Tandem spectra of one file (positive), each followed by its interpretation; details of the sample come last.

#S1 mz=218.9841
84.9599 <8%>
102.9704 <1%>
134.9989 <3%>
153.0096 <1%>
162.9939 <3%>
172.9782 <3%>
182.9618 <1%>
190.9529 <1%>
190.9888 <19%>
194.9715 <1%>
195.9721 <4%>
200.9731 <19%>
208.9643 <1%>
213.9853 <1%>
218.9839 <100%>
Reads as inorganic or metal-containing ion. Retention time: 0.6 min.

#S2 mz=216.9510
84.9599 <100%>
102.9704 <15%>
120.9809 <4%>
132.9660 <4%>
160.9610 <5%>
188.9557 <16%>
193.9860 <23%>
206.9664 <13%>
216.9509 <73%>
Reads as inorganic or metal-containing ion. Retention time: 0.6 min.

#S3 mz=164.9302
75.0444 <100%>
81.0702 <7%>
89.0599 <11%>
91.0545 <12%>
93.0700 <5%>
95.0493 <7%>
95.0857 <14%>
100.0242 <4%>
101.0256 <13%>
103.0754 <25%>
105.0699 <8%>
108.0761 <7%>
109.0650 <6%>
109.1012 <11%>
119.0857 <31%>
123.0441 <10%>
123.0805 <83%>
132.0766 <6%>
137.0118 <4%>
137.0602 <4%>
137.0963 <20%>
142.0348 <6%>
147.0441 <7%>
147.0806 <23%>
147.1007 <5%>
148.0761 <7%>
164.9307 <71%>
Formula: undetermined. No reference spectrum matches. Retention time: 0.7 min.

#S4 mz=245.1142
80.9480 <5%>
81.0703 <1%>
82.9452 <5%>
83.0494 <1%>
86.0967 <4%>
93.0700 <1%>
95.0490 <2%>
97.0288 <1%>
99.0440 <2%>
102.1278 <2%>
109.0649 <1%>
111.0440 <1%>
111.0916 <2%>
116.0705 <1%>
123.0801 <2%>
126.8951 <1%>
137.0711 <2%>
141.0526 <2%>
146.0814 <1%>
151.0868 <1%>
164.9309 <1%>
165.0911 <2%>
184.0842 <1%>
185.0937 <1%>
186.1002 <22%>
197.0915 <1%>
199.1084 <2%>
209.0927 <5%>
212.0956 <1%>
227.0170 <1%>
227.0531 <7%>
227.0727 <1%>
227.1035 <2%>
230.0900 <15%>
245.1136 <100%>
Neutral losses: 2 H2O to 209.0927. Ion formula probably C10H17N2O5+. A better scan would help confirm this. Retention time: 0.7 min.
Structure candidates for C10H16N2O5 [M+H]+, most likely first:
- Palythine, COC1=C(NCC(=O)O)CC(O)(CO)CC1=N, p=0.42
- something else, p=0.58

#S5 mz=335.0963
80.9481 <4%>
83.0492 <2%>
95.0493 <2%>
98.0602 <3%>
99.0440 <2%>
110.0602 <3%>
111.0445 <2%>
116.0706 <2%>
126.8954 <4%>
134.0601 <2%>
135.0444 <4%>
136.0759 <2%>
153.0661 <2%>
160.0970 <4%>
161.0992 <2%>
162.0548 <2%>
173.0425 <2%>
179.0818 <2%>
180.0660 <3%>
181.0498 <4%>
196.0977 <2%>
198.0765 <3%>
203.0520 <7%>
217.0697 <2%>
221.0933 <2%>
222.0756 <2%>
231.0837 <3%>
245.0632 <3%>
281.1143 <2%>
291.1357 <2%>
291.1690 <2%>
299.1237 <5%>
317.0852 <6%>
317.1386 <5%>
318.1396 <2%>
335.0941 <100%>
Neutral losses: H2O to 317.0852, C6H10O5 to 173.0425. Low-mass fragments fit 160.0970 C7H14NO3+, 110.0602 C6H8NO+, 98.0602 C5H8NO+, 95.0493 C6H7O+, 83.0492 C5H7O+. Formula: undetermined. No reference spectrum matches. Retention time: 0.7 min.

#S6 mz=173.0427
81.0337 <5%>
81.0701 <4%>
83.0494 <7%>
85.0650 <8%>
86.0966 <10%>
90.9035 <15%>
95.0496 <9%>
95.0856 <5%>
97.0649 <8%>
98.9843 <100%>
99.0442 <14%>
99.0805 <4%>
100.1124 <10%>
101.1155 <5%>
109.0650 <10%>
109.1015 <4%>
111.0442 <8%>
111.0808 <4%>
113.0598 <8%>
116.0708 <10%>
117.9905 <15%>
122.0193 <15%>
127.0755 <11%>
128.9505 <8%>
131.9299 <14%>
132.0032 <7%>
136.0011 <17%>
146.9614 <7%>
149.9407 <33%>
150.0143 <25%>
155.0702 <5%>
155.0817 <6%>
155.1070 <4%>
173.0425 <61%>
Low-mass fragments fit 113.0598 C6H9O2+, 111.0442 C6H7O2+, 99.0442 C5H7O2+, 97.0649 C6H9O+, 85.0650 C5H9O+. Formula: undetermined. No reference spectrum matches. Retention time: 0.7 min.

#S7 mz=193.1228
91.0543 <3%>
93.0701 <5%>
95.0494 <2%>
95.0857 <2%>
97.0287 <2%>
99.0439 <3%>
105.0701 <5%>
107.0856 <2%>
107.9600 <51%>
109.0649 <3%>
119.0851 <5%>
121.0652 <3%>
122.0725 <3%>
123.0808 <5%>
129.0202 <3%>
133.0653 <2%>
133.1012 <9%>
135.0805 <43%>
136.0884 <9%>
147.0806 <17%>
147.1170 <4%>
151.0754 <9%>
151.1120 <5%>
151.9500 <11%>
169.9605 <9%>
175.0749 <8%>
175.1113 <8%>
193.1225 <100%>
Neutral losses: H2O to 175.1113, C2H2O to 151.1120, C3H6 to 151.0754, C2H6O to 147.0806. Main product ions: 175.1113 C12H15O+, 151.1120 C10H15O+, 151.0754 C9H11O2+, 147.0806 C10H11O+. Composition C12H17O2+; not identified further. Retention time: 0.8 min.

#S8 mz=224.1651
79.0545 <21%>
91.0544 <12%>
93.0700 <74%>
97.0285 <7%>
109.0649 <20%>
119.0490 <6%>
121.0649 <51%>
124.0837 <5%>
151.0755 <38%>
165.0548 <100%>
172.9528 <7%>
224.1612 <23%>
Peaks explained: 151.0755 C9H11O2+, 121.0649 C8H9O+, 93.0700 C7H9+, 79.0545 C6H7+. Composition C13H22NO2+; not identified further. Retention time: 0.8 min.

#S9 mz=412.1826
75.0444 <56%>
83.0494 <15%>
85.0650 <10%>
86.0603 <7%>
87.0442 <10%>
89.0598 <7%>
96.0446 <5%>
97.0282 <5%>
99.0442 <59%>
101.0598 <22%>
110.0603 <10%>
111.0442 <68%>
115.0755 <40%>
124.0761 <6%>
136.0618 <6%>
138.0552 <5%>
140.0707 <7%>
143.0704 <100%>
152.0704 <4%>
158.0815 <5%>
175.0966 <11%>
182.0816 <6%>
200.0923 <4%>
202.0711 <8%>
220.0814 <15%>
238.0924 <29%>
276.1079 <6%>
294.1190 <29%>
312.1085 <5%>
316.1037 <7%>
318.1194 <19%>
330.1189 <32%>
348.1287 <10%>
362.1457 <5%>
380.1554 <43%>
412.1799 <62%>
Neutral losses: CH4O to 380.1554. Ranked ion formulas (unconfirmed): C16H30NO11+ 0.59. If C16H30NO11+: peaks explained: 143.0704 C7H11O3+, 111.0442 C6H7O2+, 99.0442 C5H7O2+, 75.0444 C3H7O2+. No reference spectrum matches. Retention time: 0.9 min.

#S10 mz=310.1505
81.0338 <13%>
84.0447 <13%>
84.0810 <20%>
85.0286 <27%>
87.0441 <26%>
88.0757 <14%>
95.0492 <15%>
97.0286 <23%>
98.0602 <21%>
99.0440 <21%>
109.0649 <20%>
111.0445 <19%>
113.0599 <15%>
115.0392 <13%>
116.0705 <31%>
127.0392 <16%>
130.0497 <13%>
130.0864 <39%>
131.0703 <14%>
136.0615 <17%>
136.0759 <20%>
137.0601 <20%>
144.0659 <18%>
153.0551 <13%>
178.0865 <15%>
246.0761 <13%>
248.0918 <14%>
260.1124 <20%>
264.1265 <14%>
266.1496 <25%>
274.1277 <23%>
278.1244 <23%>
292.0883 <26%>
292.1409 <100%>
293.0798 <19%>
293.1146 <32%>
Neutral losses: CH4O to 278.1244, C6H12O6 to 130.0864. C12H24NO8+; most likely C12H23NO8 as [M+H]+. No structure assigned. A better scan would help confirm this. Retention time: 0.9 min.

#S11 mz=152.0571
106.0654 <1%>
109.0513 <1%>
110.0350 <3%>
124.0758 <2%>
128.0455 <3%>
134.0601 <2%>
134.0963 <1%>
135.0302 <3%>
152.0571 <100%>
Neutral losses: NH3 to 135.0302, HNCO to 109.0513. Peaks explained: 135.0302 C5H3N4O+, 110.0350 C4H4N3O+, 109.0513 C4H5N4+. Composition C5H6N5O+; not identified further. Retention time: 0.9 min.

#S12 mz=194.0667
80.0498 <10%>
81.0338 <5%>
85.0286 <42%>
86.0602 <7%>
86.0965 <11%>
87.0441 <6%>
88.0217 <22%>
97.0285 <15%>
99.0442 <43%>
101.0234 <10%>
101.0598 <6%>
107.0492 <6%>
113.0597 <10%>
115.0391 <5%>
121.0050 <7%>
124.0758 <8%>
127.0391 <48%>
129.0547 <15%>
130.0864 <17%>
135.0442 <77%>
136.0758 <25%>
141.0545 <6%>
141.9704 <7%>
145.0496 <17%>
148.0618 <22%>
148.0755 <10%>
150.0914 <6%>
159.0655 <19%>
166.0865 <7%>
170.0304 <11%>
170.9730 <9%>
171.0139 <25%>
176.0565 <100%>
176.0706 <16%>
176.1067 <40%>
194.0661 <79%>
Neutral losses: H2O to 176.0565, CH2O2 to 148.0618. Main product ions: 101.0234 C4H5O3+, 99.0442 C5H7O2+, 97.0285 C5H5O2+, 86.0602 C4H8NO+, 85.0286 C4H5O2+, 80.0498 C5H6N+. Ion formula probably C6H12NO6+. Retention time: 0.9 min.

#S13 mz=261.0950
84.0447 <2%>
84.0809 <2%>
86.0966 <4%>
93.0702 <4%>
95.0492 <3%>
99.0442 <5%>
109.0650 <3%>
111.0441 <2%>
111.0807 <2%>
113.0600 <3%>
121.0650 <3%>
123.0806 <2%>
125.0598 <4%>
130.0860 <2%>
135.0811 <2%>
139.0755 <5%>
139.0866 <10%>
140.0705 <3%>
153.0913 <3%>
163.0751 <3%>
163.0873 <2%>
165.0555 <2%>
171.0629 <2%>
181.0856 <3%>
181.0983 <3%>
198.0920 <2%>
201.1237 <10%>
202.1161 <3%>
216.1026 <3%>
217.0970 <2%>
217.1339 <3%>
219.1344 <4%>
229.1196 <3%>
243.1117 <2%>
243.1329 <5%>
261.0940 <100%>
Low-mass fragments fit 139.0866 C7H11N2O+, 139.0755 C8H11O2+, 125.0598 C7H9O2+, 99.0442 C5H7O2+, 86.0966 C5H12N+. Formula: undetermined. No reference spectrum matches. Retention time: 0.9 min.

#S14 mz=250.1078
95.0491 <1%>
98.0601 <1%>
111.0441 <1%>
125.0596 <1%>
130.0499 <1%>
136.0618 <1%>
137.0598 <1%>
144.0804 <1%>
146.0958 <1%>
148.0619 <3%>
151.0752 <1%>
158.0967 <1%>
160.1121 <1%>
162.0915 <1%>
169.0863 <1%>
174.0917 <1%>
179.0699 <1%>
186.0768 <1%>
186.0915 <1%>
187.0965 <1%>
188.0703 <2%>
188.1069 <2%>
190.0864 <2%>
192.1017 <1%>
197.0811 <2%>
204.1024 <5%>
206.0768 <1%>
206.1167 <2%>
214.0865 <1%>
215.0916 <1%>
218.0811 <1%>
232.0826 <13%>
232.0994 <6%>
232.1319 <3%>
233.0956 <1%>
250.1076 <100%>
Neutral losses: CO2 to 206.1167, CH2O2 to 204.1024, C2H4O2 to 190.0864. Assigned ions: 204.1024 C12H14NO2+, 188.1069 C12H14NO+, 188.0703 C11H10NO2+. Ion formula probably C13H16NO4+. Retention time: 1.0 min.

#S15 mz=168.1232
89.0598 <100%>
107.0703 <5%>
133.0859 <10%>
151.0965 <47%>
Neutral losses: NH3 to 151.0965. Main product ions: 151.0965 C6H15O4+, 89.0598 C4H9O2+. Likely Triethylene glycol, OCCOCCOCCO (C6H14O4, [M+NH4]+). Likely class: Organooxygen compounds. Retention time: 1.1 min.
Structure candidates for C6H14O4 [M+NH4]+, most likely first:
- Triethylene glycol, OCCOCCOCCO, p=0.81
- something else, p=0.19

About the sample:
Source given for the study: environmental samples
MS platform: Q Exactive
Preparation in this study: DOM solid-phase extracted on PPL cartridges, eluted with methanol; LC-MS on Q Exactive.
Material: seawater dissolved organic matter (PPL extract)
Extract: PPL solid-phase extraction, methanol
Setting: water depth 2 m
Title: DOM - Patagonia Fjord
